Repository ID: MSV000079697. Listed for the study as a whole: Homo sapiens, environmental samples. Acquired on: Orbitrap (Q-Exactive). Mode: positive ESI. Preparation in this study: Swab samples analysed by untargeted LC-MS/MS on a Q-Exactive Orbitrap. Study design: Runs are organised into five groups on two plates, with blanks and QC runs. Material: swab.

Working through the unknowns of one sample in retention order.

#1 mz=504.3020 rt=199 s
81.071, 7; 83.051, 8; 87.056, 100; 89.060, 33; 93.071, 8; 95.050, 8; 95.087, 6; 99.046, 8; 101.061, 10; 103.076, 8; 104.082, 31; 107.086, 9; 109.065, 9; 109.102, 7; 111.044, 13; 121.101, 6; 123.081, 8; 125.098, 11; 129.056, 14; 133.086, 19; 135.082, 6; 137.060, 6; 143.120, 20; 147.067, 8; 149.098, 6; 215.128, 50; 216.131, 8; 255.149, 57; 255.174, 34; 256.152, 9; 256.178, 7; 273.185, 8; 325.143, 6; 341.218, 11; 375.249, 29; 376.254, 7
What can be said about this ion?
Formula candidates: C22H42N5O8+, score 0.10. Small ions: 123.081 C8H11O+, 121.101 C9H13+, 111.044 C6H7O2+, 109.102 C8H13+, 109.065 C7H9O+, 107.086 C8H11+, 104.082 C3H10N3O+, 103.076 C5H11O2+, 95.050 C6H7O+, 89.060 C4H9O2+, 87.056 C3H7N2O+. Possible markers: 89.060 (polyethylene glycol unit).

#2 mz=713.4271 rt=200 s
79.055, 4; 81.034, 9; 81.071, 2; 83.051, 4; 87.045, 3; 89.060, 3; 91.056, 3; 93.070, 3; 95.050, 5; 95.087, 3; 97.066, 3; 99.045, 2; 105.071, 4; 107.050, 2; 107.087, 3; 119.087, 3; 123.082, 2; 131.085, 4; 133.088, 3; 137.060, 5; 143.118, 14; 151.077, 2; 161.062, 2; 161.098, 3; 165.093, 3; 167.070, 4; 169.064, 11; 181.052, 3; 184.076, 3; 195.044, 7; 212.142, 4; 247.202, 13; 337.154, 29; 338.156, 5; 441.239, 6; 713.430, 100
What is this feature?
Tentative composition C32H66NaO15+. This ion alone may not settle the call.

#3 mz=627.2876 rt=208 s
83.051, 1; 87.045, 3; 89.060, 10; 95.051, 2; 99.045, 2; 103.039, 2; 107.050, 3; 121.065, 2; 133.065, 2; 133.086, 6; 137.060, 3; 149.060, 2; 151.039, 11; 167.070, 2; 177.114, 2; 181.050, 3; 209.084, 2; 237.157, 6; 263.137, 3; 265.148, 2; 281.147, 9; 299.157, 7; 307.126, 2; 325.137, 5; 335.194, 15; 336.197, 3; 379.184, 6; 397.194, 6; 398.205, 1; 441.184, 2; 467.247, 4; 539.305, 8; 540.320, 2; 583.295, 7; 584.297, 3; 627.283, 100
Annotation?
Small ions: 121.065 C8H9O+, 107.050 C7H7O+, 103.039 C4H7O3+, 89.060 C4H9O2+, 87.045 C4H7O2+. Possible markers: 89.060 (polyethylene glycol unit).

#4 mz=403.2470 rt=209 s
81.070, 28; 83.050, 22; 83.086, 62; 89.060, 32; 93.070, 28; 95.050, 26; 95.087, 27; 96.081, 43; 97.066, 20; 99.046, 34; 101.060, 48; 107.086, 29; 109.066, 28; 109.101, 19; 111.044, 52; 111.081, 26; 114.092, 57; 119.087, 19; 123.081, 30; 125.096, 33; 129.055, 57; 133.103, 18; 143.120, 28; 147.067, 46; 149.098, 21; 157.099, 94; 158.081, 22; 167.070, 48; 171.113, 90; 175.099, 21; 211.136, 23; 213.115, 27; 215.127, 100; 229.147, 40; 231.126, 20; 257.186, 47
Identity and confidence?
Tentative composition C24H35O5+.

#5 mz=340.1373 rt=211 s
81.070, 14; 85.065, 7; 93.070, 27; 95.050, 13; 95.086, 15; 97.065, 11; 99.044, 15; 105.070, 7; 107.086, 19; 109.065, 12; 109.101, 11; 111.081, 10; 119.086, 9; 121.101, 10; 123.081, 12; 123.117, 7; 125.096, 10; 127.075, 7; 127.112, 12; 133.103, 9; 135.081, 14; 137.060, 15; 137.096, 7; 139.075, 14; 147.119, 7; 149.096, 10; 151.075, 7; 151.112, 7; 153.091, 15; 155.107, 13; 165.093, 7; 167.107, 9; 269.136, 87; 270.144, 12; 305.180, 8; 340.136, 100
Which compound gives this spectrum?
Formula candidates: C20H22NO2S+, score 0.15. Small ions: 155.107 C9H15O2+, 151.112 C10H15O+, 149.096 C10H13O+, 137.096 C9H13O+, 135.081 C9H11O+, 127.112 C8H15O+, 127.075 C7H11O2+, 123.117 C9H15+, 123.081 C8H11O+, 121.101 C9H13+, 119.086 C9H11+, 111.081 C7H11O+, 109.101 C8H13+, 109.065 C7H9O+, 107.086 C8H11+, 105.070 C8H9+, 99.044 C5H7O2+, 97.065 C6H9O+, 95.086 C7H11+, 95.050 C6H7O+, 93.070 C7H9+, 85.065 C5H9O+, 81.070 C6H9+.

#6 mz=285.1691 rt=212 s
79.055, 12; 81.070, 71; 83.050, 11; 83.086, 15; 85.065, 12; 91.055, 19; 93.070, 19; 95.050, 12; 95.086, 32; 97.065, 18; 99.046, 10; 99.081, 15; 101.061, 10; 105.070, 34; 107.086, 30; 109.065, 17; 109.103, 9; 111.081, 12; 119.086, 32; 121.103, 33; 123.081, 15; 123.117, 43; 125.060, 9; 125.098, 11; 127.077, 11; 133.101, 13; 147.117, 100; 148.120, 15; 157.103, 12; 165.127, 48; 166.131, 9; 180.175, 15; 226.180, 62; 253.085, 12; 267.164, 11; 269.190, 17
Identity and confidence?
Losses from the precursor: C6H10O5 to 123.117. Small ions: 165.127 C11H17O+, 147.117 C11H15+, 125.060 C7H9O2+, 123.117 C9H15+, 123.081 C8H11O+, 119.086 C9H11+, 111.081 C7H11O+, 109.065 C7H9O+, 107.086 C8H11+, 105.070 C8H9+, 99.081 C6H11O+, 97.065 C6H9O+, 95.086 C7H11+, 95.050 C6H7O+, 93.070 C7H9+, 91.055 C7H7+, 85.065 C5H9O+, 83.086 C6H11+, 83.050 C5H7O+, 81.070 C6H9+, 79.055 C6H7+. Possible markers: 91.055 (benzyl or tropylium).

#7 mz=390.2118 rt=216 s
81.070, 12 C6H9+; 82.066, 13; 83.086, 100 C6H11+; 93.070, 13 C7H9+; 97.102, 40 C7H13+; 100.076, 32; 101.060, 33 C5H9O2+; 105.091, 12 C5H13O2+; 107.086, 21 C8H11+; 111.044, 46 C6H7O2+; 111.081, 41 C7H11O+; 114.092, 13; 125.096, 57; 129.055, 47 C6H9O3+; 129.091, 22 C7H13O2+; 143.118, 12; 144.065, 49; 147.065, 38 C6H11O4+; 149.023, 89 C8H5O3+; 157.086, 18 C8H13O3+; 175.096, 49 C8H15O4+; 189.112, 37 C9H17O4+; 203.127, 23 C10H19O4+ (C8H13NO4 lost); 211.133, 15 C12H19O3+ (C6H13NO5 lost); 213.112, 27 C11H17O4+ (C7H15NO4 lost); 215.128, 94 C11H19O4+ (C7H13NO4 lost); 216.131, 13; 217.143, 28 C11H21O4+ (C7H11NO4 lost); 227.127, 27 C12H19O4+ (C6H13NO4 lost); 229.143, 17 C12H21O4+ (C6H11NO4 lost); 231.122, 29 C11H19O5+ (C7H13NO3 lost); 244.154, 49 C12H22NO4+ (C6H10O4 lost); 245.137, 55; 355.212, 30; 373.222, 93; 374.226, 13
What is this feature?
Tentative composition C18H32NO8+. Confidence 0.87.

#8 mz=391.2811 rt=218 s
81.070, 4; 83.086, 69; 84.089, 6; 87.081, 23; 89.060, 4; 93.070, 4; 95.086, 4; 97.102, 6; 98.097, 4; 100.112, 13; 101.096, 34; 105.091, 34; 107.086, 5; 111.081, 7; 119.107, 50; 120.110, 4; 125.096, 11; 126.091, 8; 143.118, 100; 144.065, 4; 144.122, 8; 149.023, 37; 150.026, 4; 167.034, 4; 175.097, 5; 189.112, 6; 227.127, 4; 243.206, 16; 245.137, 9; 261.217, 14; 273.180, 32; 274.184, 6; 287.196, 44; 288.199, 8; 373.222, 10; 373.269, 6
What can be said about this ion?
Formula candidates: C19H39N2O6+, score 0.69; C20H35N6O2+, score 0.08. The first would be C19H38N2O6 as [M+H]+. If C19H39N2O6+: fragment formulas: 373.269 C19H37N2O5+, 287.196 C14H27N2O4+, 273.180 C13H25N2O4+, 261.217 C13H29N2O3+, 243.206 C13H27N2O2+, 189.112 C9H17O4+, 175.097 C8H15O4+, 149.023 C8H5O3+, 144.065 C6H10NO3+, 143.118 C7H15N2O+, 126.091 C7H12NO+, 119.107 C6H15O2+, 111.081 C7H11O+, 107.086 C8H11+, 105.091 C5H13O2+, 101.096 C6H13O+, 100.112 C6H14N+, 97.102 C7H13+, 95.086 C7H11+, 93.070 C7H9+, 89.060 C4H9O2+, 87.081 C5H11O+, 83.086 C6H11+, 81.070 C6H9+.

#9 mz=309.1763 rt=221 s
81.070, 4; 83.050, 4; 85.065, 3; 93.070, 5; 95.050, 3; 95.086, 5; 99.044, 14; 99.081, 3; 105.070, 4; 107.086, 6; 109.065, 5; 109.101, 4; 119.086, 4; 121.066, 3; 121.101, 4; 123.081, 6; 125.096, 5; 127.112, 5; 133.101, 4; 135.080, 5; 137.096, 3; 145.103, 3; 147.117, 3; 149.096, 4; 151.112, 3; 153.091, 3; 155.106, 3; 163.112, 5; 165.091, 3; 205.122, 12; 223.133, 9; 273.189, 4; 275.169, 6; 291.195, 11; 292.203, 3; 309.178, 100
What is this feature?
Small ions: 109.101 C8H13+, 109.065 C7H9O+, 107.086 C8H11+, 105.070 C8H9+, 99.081 C6H11O+, 99.044 C5H7O2+, 95.086 C7H11+, 95.050 C6H7O+, 93.070 C7H9+, 85.065 C5H9O+, 83.050 C5H7O+, 81.070 C6H9+.

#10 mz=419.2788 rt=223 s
81.070, 3; 83.086, 30 C6H11+; 89.060, 4; 95.086, 3; 97.065, 8 C6H9O+; 97.102, 3; 99.044, 3; 100.112, 5; 101.096, 15 C6H13O+; 103.076, 3; 107.086, 4; 109.065, 3; 111.044, 3; 115.076, 100 C6H11O2+; 116.079, 8; 119.107, 22 C6H15O2+; 123.081, 2; 125.096, 5; 126.091, 3; 129.055, 3; 133.086, 13; 143.118, 44; 144.122, 4; 149.096, 3; 167.070, 3; 189.112, 3; 227.127, 3; 243.207, 7; 245.137, 3; 257.185, 3; 261.217, 4; 275.197, 4; 287.196, 15; 288.200, 3; 301.175, 6; 330.110, 2
Which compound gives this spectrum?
Tentative composition C25H39O5+. The call may need more than this one scan. Confidence 0.53.
Structure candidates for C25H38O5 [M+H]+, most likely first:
smenopyrone, CCc1oc(C(C)C(O)C(C)C2=C(C)C(=O)C(C)C(C(C)CC)O2)c(C)c(=O)c1C: 0.18
other: 0.82

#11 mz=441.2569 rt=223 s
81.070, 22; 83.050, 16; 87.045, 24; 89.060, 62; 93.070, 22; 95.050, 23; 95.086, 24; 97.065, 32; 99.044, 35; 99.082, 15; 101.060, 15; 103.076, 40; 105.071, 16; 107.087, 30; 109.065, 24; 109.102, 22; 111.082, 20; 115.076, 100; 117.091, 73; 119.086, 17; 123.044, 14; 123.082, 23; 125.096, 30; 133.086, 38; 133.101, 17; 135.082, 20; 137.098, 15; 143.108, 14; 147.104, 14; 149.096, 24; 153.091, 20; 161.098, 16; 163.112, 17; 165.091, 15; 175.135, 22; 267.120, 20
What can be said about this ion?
Small ions: 163.112 C11H15O+, 149.096 C10H13O+, 123.044 C7H7O2+, 119.086 C9H11+, 117.091 C6H13O2+, 115.076 C6H11O2+, 109.102 C8H13+, 109.065 C7H9O+, 103.076 C5H11O2+, 101.060 C5H9O2+, 99.044 C5H7O2+, 97.065 C6H9O+, 95.086 C7H11+, 95.050 C6H7O+, 93.070 C7H9+, 89.060 C4H9O2+, 87.045 C4H7O2+, 83.050 C5H7O+, 81.070 C6H9+. Possible markers: 89.060 (polyethylene glycol unit).

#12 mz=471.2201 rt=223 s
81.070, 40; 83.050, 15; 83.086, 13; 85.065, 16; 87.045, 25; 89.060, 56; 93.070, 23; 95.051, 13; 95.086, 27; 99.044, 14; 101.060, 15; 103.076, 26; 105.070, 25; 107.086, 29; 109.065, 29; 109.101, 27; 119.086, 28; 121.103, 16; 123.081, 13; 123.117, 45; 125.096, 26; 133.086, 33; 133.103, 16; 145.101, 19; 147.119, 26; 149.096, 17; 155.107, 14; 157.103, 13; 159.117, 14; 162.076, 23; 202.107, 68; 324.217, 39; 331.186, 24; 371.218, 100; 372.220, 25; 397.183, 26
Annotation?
Small ions: 159.117 C12H15+, 155.107 C9H15O2+, 149.096 C10H13O+, 145.101 C11H13+, 123.117 C9H15+, 123.081 C8H11O+, 119.086 C9H11+, 109.101 C8H13+, 109.065 C7H9O+, 107.086 C8H11+, 105.070 C8H9+, 103.076 C5H11O2+, 101.060 C5H9O2+, 99.044 C5H7O2+, 95.086 C7H11+, 93.070 C7H9+, 89.060 C4H9O2+, 87.045 C4H7O2+, 85.065 C5H9O+, 83.086 C6H11+, 83.050 C5H7O+, 81.070 C6H9+. Possible markers: 89.060 (polyethylene glycol unit).

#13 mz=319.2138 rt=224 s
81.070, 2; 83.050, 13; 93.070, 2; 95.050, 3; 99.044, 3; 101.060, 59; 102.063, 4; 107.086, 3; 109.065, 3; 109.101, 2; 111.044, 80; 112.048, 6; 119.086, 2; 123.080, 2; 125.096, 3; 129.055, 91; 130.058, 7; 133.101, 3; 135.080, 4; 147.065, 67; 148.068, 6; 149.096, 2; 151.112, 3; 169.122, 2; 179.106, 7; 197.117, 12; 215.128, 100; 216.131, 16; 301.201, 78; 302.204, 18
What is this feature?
Small ions: 111.044 C6H7O2+, 101.060 C5H9O2+, 83.050 C5H7O+.

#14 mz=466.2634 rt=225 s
81.070, 15 C6H9+; 83.050, 19 C5H7O+; 83.086, 46 C6H11+; 89.060, 40 C4H9O2+; 93.070, 13 C7H9+; 95.050, 11 C6H7O+; 95.086, 19 C7H11+; 97.102, 15 C7H13+; 99.044, 18 C5H7O2+; 101.060, 51 C5H9O2+; 103.076, 45 C5H11O2+; 107.086, 16 C8H11+; 109.065, 12 C7H9O+; 111.044, 100 C6H7O2+; 123.044, 14 C7H7O2+; 123.081, 29 C8H11O+; 125.096, 30; 129.055, 97 C6H9O3+; 133.086, 21; 141.091, 12 C8H13O2+; 147.065, 55 C6H11O4+; 147.102, 15 C7H15O3+; 185.081, 19 C9H13O4+; 189.112, 23 C9H17O4+; 203.094, 19 C12H13NO2+•; 211.133, 36 C12H19O3+; 227.131, 26 C15H17NO+•; 229.143, 46 C12H21O4+; 245.138, 29 C12H21O5+; 251.125, 70; 303.181, 15 C15H27O6+ (C6H13NO4 lost); 357.191, 14 C18H29O7+ (C3H11NO3 lost); 413.216, 53 C21H33O8+ (2 H2O + NH3 lost); 414.220, 18; 431.226, 91; 432.240, 25
Identity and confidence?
Tentative composition C21H40NO10+. The call may need more than this one scan. Confidence 0.71.

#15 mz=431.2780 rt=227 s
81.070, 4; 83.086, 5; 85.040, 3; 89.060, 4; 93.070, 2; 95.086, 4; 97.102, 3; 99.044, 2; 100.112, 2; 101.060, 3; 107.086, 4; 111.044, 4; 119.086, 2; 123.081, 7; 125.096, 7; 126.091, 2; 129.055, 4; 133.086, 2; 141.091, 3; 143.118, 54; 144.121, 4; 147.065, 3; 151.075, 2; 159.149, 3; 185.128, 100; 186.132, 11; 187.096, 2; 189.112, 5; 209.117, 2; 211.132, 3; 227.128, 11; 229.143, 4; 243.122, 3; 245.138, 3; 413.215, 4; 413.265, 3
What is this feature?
Small ions: 143.118 C7H15N2O+, 123.081 C8H11O+, 83.086 C6H11+.

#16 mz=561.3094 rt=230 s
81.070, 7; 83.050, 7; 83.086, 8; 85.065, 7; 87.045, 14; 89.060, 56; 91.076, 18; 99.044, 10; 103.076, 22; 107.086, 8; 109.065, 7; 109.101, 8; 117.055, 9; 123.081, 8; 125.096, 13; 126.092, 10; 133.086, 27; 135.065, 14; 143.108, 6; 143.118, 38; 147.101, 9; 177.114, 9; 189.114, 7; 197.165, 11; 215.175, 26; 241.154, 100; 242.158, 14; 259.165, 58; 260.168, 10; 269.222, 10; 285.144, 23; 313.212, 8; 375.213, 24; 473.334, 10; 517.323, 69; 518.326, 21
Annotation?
Small ions: 147.101 C7H15O3+, 135.065 C5H11O4+, 126.092 C7H12NO+, 123.081 C8H11O+, 117.055 C5H9O3+, 109.101 C8H13+, 109.065 C7H9O+, 107.086 C8H11+, 103.076 C5H11O2+, 99.044 C5H7O2+, 91.076 C4H11O2+, 89.060 C4H9O2+, 87.045 C4H7O2+, 85.065 C5H9O+, 83.086 C6H11+, 83.050 C5H7O+, 81.070 C6H9+. Possible markers: 89.060 (polyethylene glycol unit).
